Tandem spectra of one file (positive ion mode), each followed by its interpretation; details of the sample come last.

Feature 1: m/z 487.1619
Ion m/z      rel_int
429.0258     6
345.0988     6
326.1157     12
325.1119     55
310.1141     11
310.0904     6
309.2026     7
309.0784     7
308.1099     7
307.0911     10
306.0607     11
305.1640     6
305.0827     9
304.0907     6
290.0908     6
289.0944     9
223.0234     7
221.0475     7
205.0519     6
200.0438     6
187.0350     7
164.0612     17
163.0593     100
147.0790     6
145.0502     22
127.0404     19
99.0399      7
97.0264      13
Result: Tentative composition C18H31O15+. Confidence 0.88. RT 0.3 min.
Peaks: 345.0988 = C11H21O12+ | 325.1119 = C12H21O10+ | 309.0784 = C11H17O10+ | 305.0827 = C12H17O9+ | 223.0234 = C10H7O6+ | 163.0593 = C6H11O5+ | 147.0790 = C10H11O+ | 145.0502 = C6H9O4+ | 97.0264 = C5H5O2+

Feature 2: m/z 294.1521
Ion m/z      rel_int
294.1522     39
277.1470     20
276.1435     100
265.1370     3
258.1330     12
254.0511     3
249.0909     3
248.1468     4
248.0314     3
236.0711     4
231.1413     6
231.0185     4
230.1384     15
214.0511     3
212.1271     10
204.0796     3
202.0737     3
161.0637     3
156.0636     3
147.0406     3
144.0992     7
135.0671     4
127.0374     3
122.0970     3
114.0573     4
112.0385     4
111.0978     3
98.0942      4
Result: Tentative composition C12H24NO7+. Confidence 0.58. RT 0.4 min.
Peaks: 294.1522 = precursor | 276.1435 = C12H22NO6+ | 258.1330 = C12H20NO5+ | 248.1468 = C11H22NO5+ | 230.1384 = C11H20NO4+ | 212.1271 = C11H18NO3+ | 144.0992 = C7H14NO2+ | 112.0385 = C5H6NO2+

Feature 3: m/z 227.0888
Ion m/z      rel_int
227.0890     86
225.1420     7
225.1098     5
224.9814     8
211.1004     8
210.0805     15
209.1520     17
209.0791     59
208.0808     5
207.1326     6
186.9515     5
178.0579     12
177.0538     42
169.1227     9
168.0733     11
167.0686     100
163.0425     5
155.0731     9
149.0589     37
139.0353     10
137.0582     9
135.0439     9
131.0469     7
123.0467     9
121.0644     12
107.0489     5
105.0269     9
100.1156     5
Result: Tentative composition C11H15O5+. This scan alone may not settle the call. Confidence 0.74. RT 0.5 min.
Peaks: 227.0890 = precursor | 209.0791 = C11H13O4+ | 177.0538 = C10H9O3+ | 167.0686 = C9H11O3+ | 149.0589 = C9H9O2+ | 137.0582 = C8H9O2+ | 135.0439 = C8H7O2+ | 131.0469 = C9H7O+ | 121.0644 = C8H9O+ | 107.0489 = C7H7O+

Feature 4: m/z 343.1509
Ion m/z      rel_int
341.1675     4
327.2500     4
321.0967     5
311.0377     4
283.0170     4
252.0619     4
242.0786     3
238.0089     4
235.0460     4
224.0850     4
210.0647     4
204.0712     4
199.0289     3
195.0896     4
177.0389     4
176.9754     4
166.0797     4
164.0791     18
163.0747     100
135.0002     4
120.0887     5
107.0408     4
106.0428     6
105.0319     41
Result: [M+H]+ of C20H22O5; best candidate, uncertain: Di(propylene glycol) dibenzoate, CC(COCC(C)OC(=O)c1ccccc1)OC(=O)c1ccccc1. This scan alone may not settle the call. Confidence 0.52. RT 0.6 min.
Peaks: 163.0747 = C10H11O2+ | 105.0319 = C7H5O+
Candidates for C20H22O5 [M+H]+, with the chance of each: Di(propylene glycol) dibenzoate, CC(COCC(C)OC(=O)c1ccccc1)OC(=O)c1ccccc1: 52% | 2-(2-benzoyloxypropoxy)propyl benzoate, CC(COC(=O)c1ccccc1)OCC(C)OC(=O)c1ccccc1: 16% | 3-(3-benzoyloxypropoxy)propyl benzoate, O=C(OCCCOCCCOC(=O)c1ccccc1)c1ccccc1: 5% | 2-(1-benzoyloxypropan-2-yloxy)propyl benzoate, CC(COC(=O)c1ccccc1)OC(C)COC(=O)c1ccccc1: 5% | other: 22%

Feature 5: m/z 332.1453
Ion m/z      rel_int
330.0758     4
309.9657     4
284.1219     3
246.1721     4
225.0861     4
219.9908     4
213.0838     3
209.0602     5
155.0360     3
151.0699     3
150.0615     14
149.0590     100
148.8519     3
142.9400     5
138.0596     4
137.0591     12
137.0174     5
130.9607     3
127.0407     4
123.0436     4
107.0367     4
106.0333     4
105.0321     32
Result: [M+NH4]+ of C18H18O5; a weak lead is Diethylene glycol dibenzoate, O=C(OCCOCCOC(=O)c1ccccc1)c1ccccc1 or something close to it. Confidence 0.54. RT 0.8 min.
Peaks: 149.0590 = C9H9O2+ | 137.0591 = C8H9O2+ | 123.0436 = C7H7O2+ | 105.0321 = C7H5O+
Candidates for C18H18O5 [M+NH4]+, with the chance of each: Diethylene glycol dibenzoate, O=C(OCCOCCOC(=O)c1ccccc1)c1ccccc1: 44% | other: 56%

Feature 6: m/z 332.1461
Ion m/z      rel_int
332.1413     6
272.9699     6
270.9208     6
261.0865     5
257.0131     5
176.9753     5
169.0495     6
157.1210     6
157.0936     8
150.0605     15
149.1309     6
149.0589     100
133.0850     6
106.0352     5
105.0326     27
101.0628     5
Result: [M+NH4]+ of C18H18O5; a weak lead is Diethylene glycol dibenzoate, O=C(OCCOCCOC(=O)c1ccccc1)c1ccccc1 or something close to it. Confidence 0.54. RT 1.1 min.
Peaks: 261.0865 = C18H13O2+ | 169.0495 = C8H9O4+ | 157.1210 = C9H17O2+ | 149.1309 = C11H17+ | 149.0589 = C9H9O2+ | 105.0326 = C7H5O+
Candidates for C18H18O5 [M+NH4]+, with the chance of each: Diethylene glycol dibenzoate, O=C(OCCOCCOC(=O)c1ccccc1)c1ccccc1: 45% | other: 55%

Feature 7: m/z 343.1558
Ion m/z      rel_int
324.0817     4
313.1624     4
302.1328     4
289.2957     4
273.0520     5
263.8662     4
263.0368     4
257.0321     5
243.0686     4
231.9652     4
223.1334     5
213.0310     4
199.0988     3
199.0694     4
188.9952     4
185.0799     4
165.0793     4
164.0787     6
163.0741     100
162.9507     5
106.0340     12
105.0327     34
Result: [M+H]+ of C20H22O5; best candidate, uncertain: Di(propylene glycol) dibenzoate, CC(COCC(C)OC(=O)c1ccccc1)OC(=O)c1ccccc1. This scan alone may not settle the call. Confidence 0.51. RT 1.2 min.
Peaks: 223.1334 = C13H19O3+ | 163.0741 = C10H11O2+ | 105.0327 = C7H5O+
Candidates for C20H22O5 [M+H]+, with the chance of each: Di(propylene glycol) dibenzoate, CC(COCC(C)OC(=O)c1ccccc1)OC(=O)c1ccccc1: 51% | 2-(2-benzoyloxypropoxy)propyl benzoate, CC(COC(=O)c1ccccc1)OCC(C)OC(=O)c1ccccc1: 16% | 3-(3-benzoyloxypropoxy)propyl benzoate, O=C(OCCCOCCCOC(=O)c1ccccc1)c1ccccc1: 5% | 2-(1-benzoyloxypropan-2-yloxy)propyl benzoate, CC(COC(=O)c1ccccc1)OC(C)COC(=O)c1ccccc1: 5% | other: 23%

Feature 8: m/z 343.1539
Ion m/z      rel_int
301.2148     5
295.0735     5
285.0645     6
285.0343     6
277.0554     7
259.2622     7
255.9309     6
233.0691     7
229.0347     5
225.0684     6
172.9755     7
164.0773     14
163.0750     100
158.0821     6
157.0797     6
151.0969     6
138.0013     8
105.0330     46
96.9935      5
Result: [M+H]+ of C20H22O5; best candidate, uncertain: Di(propylene glycol) dibenzoate, CC(COCC(C)OC(=O)c1ccccc1)OC(=O)c1ccccc1. This scan alone may not settle the call. Confidence 0.51. RT 1.2 min.
Peaks: 163.0750 = C10H11O2+ | 151.0969 = C6H15O4+ | 105.0330 = C7H5O+
Candidates for C20H22O5 [M+H]+, with the chance of each: Di(propylene glycol) dibenzoate, CC(COCC(C)OC(=O)c1ccccc1)OC(=O)c1ccccc1: 51% | 2-(2-benzoyloxypropoxy)propyl benzoate, CC(COC(=O)c1ccccc1)OCC(C)OC(=O)c1ccccc1: 16% | 3-(3-benzoyloxypropoxy)propyl benzoate, O=C(OCCCOCCCOC(=O)c1ccccc1)c1ccccc1: 5% | 2-(1-benzoyloxypropan-2-yloxy)propyl benzoate, CC(COC(=O)c1ccccc1)OC(C)COC(=O)c1ccccc1: 5% | other: 23%

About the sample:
Species: Homo sapiens
Instrument: maXis
Study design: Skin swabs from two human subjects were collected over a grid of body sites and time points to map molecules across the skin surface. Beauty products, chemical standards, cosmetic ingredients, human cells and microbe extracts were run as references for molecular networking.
Sample: material: skin swab
Data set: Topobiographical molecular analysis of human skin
